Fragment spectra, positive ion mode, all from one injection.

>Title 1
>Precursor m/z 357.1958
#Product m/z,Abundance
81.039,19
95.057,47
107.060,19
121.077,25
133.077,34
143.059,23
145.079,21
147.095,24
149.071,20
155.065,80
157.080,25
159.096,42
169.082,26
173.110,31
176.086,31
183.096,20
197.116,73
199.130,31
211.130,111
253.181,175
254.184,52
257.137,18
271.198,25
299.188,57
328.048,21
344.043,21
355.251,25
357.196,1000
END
Small ions: 107.060 C6H7N2+. Elutes at 4.3 min.

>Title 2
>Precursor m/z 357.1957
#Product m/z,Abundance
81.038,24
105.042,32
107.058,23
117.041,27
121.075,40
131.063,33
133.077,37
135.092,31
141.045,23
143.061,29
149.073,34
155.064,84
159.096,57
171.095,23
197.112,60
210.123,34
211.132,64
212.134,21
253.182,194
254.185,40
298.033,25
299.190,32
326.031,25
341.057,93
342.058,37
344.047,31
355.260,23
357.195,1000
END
Small ions: 143.061 C9H7N2+, 135.092 C8H11N2+. Elutes at 4.4 min.

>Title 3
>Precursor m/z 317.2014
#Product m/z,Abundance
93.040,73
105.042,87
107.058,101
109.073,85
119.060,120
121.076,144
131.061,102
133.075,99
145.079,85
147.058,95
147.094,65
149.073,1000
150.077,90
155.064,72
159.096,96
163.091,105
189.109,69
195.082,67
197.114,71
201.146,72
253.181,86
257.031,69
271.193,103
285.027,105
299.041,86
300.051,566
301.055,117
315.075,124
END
Small ions: 131.061 C8H7N2+, 121.076 C7H9N2+. Elutes at 4.4 min.

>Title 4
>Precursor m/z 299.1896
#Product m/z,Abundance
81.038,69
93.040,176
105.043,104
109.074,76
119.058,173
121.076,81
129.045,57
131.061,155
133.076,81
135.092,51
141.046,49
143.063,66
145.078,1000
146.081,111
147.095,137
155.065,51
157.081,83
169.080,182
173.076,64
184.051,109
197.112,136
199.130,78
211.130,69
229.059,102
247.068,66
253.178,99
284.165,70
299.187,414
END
Small ions: 121.076 C7H9N2+. Elutes at 4.4 min.

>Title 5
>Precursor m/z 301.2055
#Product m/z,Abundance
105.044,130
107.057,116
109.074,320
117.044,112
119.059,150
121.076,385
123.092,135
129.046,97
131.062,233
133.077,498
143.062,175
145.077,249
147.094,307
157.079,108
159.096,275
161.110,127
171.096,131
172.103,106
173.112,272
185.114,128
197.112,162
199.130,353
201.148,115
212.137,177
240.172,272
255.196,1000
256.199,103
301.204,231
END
Small ions: 123.092 C7H11N2+. Elutes at 4.6 min.

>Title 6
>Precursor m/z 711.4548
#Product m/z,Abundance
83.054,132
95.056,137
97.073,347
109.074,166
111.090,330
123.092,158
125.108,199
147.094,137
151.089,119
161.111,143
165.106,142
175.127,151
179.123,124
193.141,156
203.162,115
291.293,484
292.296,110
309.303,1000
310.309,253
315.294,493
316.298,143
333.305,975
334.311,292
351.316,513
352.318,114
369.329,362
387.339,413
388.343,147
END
Small ions: 125.108 C7H13N2+, 123.092 C7H11N2+. Elutes at 4.6 min.

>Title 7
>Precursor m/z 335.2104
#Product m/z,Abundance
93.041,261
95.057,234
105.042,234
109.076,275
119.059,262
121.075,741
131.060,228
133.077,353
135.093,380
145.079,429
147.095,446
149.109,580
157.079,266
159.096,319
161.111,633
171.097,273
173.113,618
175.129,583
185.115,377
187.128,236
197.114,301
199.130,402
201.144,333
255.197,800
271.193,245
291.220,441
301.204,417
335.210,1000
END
Precursor loses CO2 to 291.220, CH2O2 + H2O to 271.193. Small ions: 131.060 C8H7N2+, 109.076 C6H9N2+. Elutes at 4.7 min.

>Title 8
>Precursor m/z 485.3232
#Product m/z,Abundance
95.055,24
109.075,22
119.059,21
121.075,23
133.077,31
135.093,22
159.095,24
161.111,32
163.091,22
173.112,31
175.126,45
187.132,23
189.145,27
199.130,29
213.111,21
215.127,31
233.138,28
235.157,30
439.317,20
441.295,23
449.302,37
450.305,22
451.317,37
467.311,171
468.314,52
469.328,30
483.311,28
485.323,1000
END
Precursor loses H2O to 467.311, 2 H2O to 449.302, CH2O2 to 439.317. Elutes at 4.7 min.

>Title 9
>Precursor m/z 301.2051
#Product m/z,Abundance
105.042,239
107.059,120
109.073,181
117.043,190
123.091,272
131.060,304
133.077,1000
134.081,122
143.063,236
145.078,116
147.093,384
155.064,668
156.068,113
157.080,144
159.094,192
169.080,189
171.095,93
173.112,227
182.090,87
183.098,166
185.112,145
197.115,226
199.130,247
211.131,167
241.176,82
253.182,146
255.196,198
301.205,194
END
Small ions: 123.091 C7H11N2+. Elutes at 4.8 min.

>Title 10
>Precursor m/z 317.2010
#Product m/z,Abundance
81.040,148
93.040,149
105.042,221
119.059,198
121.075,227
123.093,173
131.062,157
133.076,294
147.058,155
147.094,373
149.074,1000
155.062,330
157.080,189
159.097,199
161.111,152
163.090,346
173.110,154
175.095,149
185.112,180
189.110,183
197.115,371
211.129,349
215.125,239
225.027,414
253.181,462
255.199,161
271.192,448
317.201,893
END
Small ions: 133.076 C8H9N2+. Elutes at 4.8 min.

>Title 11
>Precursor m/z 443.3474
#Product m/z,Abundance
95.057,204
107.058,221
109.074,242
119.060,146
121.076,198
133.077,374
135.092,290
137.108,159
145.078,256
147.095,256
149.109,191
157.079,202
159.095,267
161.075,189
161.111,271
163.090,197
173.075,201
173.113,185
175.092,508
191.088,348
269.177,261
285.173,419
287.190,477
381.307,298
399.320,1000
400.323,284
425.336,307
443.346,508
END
Precursor loses H2O to 425.336. Small ions: 135.092 C8H11N2+, 121.076 C7H9N2+. Elutes at 4.8 min.

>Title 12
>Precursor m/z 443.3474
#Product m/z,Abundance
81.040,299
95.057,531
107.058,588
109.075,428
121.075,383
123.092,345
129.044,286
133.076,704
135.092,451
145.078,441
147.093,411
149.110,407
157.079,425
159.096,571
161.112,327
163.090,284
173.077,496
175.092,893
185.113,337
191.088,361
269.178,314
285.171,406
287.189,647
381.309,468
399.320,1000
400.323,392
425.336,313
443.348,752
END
Precursor loses H2O to 425.336. Small ions: 133.076 C8H9N2+, 123.092 C7H11N2+. Elutes at 4.9 min.

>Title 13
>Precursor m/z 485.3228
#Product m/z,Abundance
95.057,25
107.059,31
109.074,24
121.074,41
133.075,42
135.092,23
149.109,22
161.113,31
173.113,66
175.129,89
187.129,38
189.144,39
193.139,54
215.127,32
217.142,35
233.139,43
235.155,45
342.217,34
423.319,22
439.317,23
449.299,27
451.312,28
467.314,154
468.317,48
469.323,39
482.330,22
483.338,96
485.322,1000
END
Precursor loses CH2O2 to 439.317. Small ions: 135.092 C8H11N2+. Elutes at 4.9 min.

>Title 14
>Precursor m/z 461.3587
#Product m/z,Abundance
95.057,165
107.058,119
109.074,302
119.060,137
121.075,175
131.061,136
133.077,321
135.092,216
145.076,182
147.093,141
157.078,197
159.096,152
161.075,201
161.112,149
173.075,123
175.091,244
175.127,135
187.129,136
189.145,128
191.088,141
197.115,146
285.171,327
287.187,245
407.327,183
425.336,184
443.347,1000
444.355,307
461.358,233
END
Precursor loses H2O to 443.347, 2 H2O to 425.336, 3 H2O to 407.327. Small ions: 145.076 C9H9N2+. Elutes at 4.9 min.

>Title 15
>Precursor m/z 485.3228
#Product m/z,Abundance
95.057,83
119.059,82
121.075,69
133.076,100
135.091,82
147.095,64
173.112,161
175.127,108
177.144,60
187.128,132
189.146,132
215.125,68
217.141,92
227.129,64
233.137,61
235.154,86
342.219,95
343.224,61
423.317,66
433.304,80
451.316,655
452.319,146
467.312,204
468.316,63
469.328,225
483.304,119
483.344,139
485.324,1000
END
Candidate ion formulas, none certain: C25H45N2O7+ (score 0.73, explains 41%). If right, neutral C25H44N2O7, [M+H]+. Under C25H45N2O7+: main product ions: 467.312 C25H43N2O6+, 235.154 C11H23O5+, 135.091 C8H11N2+, 133.076 C8H9N2+, 121.075 C7H9N2+. Elutes at 4.9 min.

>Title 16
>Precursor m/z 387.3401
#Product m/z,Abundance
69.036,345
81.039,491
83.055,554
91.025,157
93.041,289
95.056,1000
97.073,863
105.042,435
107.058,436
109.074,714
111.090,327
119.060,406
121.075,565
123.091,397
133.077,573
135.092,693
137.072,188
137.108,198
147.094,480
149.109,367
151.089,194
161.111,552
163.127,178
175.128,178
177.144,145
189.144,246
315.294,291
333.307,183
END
Precursor loses 3 H2O to 333.307. Small ions: 135.092 C8H11N2+, 119.060 C7H7N2+. Elutes at 5.0 min.

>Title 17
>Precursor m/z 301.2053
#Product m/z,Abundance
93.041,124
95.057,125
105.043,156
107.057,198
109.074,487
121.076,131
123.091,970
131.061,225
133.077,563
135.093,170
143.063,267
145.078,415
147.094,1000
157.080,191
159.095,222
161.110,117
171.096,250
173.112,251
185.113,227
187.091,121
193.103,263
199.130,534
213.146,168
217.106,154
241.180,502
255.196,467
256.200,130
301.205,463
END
Small ions: 123.091 C7H11N2+. Elutes at 5.0 min.

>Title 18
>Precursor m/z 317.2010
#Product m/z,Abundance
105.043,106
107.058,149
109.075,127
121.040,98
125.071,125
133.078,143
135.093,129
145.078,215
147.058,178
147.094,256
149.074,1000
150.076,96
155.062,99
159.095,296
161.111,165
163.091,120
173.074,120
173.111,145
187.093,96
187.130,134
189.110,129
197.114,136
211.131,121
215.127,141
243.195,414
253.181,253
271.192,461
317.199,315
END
Small ions: 125.071 C6H9N2O+. Elutes at 5.0 min.

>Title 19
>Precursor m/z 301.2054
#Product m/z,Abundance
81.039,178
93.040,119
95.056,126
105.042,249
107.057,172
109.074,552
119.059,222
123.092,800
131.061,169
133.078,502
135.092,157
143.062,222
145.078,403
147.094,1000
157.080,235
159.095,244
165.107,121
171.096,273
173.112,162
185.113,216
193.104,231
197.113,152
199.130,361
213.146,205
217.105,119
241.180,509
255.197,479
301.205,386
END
Small ions: 123.092 C7H11N2+. Elutes at 5.0 min.

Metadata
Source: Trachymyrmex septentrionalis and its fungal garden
Mass spectrometer: impact HD
Sample metadata: extract: dichloromethane:methanol 2:1; material: fungus garden; latitude and longitude as deposited: 34.59 N, 78.45 W
Dataset: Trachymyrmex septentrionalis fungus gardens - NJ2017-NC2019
Tags: Trachymyrmex septentrionalis, Fungus garden, Fungus-growing ants
